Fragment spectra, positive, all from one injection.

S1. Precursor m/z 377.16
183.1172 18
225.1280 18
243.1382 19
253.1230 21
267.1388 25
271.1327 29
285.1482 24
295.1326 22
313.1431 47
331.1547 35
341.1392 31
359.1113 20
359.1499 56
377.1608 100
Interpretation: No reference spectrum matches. Formula: undetermined. Elutes at 311 s.

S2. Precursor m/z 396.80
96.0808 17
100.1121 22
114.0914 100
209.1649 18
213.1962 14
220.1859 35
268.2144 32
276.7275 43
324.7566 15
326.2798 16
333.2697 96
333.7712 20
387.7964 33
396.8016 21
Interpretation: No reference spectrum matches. Formula: undetermined. Small ions: 114.0914 C6H12NO+, 100.1121 C6H14N+, 96.0808 C6H10N+. Elutes at 323 s.

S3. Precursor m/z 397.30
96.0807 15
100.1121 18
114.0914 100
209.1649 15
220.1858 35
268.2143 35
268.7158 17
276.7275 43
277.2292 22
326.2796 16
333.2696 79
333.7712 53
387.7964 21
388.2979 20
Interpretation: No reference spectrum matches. Formula: undetermined. Small ions: 114.0914 C6H12NO+, 100.1121 C6H14N+, 96.0807 C6H10N+. Elutes at 324 s.

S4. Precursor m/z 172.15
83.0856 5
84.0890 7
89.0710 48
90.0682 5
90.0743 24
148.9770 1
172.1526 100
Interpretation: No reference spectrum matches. Formula: undetermined. Elutes at 330 s.

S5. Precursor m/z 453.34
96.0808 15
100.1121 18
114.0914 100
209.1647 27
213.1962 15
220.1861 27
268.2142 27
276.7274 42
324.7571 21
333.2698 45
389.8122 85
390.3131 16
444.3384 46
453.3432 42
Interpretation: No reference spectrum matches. Formula: undetermined. Small ions: 114.0914 C6H12NO+, 100.1121 C6H14N+, 96.0808 C6H10N+. Elutes at 334 s.

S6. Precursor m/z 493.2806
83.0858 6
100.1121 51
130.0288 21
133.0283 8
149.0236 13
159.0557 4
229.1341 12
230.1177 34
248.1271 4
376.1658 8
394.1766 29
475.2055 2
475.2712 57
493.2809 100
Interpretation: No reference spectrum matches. Formula: undetermined. Small ions: 100.1121 C6H14N+, 83.0858 C6H11+. Elutes at 364 s.

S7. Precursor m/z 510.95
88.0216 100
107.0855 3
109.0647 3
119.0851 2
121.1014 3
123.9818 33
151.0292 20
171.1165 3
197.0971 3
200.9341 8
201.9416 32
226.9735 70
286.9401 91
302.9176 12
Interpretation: Reads as inorganic or metal-containing ion. Elutes at 378 s.

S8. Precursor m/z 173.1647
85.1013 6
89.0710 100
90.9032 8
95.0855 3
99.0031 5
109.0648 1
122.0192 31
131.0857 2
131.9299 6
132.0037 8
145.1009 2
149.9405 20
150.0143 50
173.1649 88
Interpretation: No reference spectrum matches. Formula: undetermined. Small ions: 89.0710 C3H9N2O+, 85.1013 C6H13+. Elutes at 381 s.

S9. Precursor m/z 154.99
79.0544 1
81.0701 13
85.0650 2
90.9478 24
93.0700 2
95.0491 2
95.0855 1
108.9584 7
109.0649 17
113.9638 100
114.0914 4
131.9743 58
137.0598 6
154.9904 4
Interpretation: Likely iron adduct ion: FeC4H7N2O+. Elutes at 402 s.

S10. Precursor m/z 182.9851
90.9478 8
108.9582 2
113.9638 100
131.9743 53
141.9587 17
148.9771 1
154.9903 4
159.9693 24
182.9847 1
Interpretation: Reads as inorganic or metal-containing ion. Elutes at 436 s.

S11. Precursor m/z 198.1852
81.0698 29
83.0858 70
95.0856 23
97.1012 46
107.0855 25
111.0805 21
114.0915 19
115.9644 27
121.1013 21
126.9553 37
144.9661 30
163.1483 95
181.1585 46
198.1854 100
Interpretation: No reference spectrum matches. Formula: undetermined. Small ions: 114.0915 C6H12NO+, 111.0805 C7H11O+, 97.1012 C7H13+, 95.0856 C7H11+, 83.0858 C6H11+, 81.0698 C6H9+. Elutes at 439 s.

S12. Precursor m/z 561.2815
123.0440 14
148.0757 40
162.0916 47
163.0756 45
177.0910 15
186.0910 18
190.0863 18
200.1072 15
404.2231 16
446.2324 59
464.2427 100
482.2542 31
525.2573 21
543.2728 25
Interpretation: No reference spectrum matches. Formula: undetermined. Small ions: 123.0440 C7H7O2+. Elutes at 442 s.

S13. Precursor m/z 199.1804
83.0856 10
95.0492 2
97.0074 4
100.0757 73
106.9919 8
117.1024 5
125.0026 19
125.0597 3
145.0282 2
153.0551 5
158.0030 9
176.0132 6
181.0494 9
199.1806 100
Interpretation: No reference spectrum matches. Formula: undetermined. Small ions: 117.1024 C5H13N2O+, 100.0757 C5H10NO+, 83.0856 C6H11+. Elutes at 445 s.

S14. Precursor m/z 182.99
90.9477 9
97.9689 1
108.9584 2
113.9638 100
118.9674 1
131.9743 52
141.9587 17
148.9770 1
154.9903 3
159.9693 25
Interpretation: Reads as inorganic or metal-containing ion. Elutes at 508 s.

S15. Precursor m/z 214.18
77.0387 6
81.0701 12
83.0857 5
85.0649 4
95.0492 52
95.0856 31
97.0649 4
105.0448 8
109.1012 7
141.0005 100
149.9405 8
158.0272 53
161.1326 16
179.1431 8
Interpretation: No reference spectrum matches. Formula: undetermined. Small ions: 109.1012 C8H13+, 95.0856 C7H11+, 81.0701 C6H9+. Elutes at 510 s.

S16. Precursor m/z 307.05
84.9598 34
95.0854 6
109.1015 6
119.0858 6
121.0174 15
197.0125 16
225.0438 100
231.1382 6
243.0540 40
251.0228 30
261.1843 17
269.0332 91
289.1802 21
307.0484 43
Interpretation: Reads as metal adduct ion. A better scan would help confirm this. Elutes at 536 s.

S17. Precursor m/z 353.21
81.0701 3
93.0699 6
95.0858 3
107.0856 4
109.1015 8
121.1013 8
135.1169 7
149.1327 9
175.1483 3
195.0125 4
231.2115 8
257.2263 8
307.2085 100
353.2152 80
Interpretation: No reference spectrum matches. Formula: undetermined. Small ions: 149.1327 C11H17+, 135.1169 C10H15+, 121.1013 C9H13+, 109.1015 C8H13+, 93.0699 C7H9+. Elutes at 537 s.

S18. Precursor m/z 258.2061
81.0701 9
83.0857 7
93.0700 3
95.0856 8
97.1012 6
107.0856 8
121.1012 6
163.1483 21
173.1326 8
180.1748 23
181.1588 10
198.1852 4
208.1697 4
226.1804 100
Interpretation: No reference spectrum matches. Formula: undetermined. Small ions: 97.1012 C7H13+, 95.0856 C7H11+, 83.0857 C6H11+, 81.0701 C6H9+. Elutes at 543 s.

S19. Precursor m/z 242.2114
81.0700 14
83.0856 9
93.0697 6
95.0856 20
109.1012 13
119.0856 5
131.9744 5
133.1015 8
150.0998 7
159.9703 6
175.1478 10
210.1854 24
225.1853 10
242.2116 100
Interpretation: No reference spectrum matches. Formula: undetermined. Small ions: 109.1012 C8H13+, 95.0856 C7H11+, 83.0856 C6H11+, 81.0700 C6H9+. Elutes at 558 s.

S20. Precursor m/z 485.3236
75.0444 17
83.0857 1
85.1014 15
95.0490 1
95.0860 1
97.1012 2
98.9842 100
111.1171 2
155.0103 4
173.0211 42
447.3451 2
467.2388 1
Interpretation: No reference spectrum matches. Formula: undetermined. Small ions: 85.1014 C6H13+, 75.0444 C3H7O2+. Elutes at 572 s.

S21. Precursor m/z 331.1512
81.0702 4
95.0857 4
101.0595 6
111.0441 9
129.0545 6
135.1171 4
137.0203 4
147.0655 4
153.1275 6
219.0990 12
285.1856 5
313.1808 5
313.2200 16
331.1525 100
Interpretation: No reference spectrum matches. Formula: undetermined. Small ions: 153.1275 C10H17O+, 147.0655 C6H11O4+, 135.1171 C10H15+, 111.0441 C6H7O2+, 95.0857 C7H11+, 81.0702 C6H9+. Elutes at 586 s.

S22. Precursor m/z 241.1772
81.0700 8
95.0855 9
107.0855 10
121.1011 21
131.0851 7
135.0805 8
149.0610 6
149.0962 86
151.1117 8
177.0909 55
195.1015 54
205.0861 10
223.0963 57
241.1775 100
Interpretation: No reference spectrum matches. Formula: undetermined. Elutes at 595 s.

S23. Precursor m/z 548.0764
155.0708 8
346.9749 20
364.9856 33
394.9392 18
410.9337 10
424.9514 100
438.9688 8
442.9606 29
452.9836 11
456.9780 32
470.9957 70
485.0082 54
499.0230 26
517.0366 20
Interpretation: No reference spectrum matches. Formula: undetermined. Small ions: 155.0708 C8H11O3+. Elutes at 603 s.

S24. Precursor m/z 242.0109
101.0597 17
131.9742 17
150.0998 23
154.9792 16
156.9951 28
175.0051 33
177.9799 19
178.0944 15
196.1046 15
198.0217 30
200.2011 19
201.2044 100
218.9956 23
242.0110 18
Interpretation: Likely iron adduct ion: FeC8H12NO4+. Elutes at 605 s.

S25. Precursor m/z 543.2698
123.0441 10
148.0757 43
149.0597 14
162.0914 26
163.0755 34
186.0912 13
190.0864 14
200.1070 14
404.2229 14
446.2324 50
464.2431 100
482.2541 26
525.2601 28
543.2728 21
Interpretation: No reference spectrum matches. Formula: undetermined. Small ions: 123.0441 C7H7O2+. Elutes at 609 s.

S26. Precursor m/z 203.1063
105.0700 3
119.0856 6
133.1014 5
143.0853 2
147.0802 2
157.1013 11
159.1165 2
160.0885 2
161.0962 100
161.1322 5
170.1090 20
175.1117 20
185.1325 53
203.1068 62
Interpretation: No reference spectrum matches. Formula: undetermined. Small ions: 157.1013 C12H13+, 119.0856 C9H11+. Elutes at 622 s.

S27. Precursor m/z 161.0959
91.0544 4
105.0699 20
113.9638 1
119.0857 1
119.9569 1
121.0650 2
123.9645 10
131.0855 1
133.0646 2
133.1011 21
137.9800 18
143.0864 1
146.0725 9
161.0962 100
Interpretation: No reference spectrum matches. Formula: undetermined. Small ions: 133.1011 C10H13+, 131.0855 C10H11+, 121.0650 C8H9O+, 119.0857 C9H11+, 105.0699 C8H9+, 91.0544 C7H7+. Possible markers: 91.0544 (benzyl or tropylium). Elutes at 623 s.

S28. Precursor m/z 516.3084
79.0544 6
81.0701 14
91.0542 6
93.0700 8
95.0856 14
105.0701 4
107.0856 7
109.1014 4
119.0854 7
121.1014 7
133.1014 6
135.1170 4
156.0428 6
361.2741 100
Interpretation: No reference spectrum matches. Formula: undetermined. Small ions: 133.1014 C10H13+, 121.1014 C9H13+, 119.0854 C9H11+, 107.0856 C8H11+, 95.0856 C7H11+, 93.0700 C7H9+, 91.0542 C7H7+, 81.0701 C6H9+, 79.0544 C6H7+. Elutes at 629 s.

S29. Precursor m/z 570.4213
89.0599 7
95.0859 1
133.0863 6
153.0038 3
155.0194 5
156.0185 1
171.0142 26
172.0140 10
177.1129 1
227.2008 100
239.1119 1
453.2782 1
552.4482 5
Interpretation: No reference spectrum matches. Formula: undetermined. Small ions: 133.0863 C6H13O3+, 89.0599 C4H9O2+. Elutes at 635 s.

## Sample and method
Source given for the study: environmental samples
Mass spectrometer: Q Exactive
Preparation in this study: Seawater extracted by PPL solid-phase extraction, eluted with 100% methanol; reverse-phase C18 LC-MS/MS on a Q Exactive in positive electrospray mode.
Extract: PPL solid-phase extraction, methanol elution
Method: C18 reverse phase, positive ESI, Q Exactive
Material: seawater dissolved organic matter
Study: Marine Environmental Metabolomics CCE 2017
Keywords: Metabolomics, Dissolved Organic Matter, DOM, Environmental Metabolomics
